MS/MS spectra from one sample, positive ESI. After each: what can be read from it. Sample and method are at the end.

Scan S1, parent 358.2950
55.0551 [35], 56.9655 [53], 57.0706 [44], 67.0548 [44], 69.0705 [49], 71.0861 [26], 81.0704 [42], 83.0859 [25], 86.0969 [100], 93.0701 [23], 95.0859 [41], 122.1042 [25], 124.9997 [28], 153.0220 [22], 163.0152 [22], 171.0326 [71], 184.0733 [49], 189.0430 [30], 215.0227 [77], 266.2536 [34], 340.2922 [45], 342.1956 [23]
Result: By mass alone: 86.0969 C5H12N+, 69.0705 C5H9+, 67.0548 C5H7+. Formula: undetermined. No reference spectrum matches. Retention 416 s.

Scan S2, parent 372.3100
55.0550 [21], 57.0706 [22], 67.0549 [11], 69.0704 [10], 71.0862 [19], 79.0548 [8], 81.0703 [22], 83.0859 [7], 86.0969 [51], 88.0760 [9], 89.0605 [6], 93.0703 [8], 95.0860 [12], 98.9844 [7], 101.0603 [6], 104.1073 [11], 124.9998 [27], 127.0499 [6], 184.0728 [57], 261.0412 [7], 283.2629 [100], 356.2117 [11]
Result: By mass alone: 86.0969 C5H12N+, 81.0703 C6H9+, 57.0706 C4H9+. Formula: undetermined. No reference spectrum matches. Retention 416 s.

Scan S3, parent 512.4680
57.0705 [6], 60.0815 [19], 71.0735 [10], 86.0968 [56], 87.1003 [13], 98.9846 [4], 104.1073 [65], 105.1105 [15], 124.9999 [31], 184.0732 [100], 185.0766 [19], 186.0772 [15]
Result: By mass alone: 104.1073 C5H14NO+, 86.0968 C5H12N+, 60.0815 C3H10N+. Formula: undetermined. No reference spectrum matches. Retention 416 s.

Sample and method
Mass spectrometer: Q Exactive
Preparation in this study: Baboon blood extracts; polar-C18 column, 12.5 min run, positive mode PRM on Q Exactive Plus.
Run type: pooled QC
Method: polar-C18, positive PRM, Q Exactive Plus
Dataset: Massive UTEP BB Pos PRM 04192019
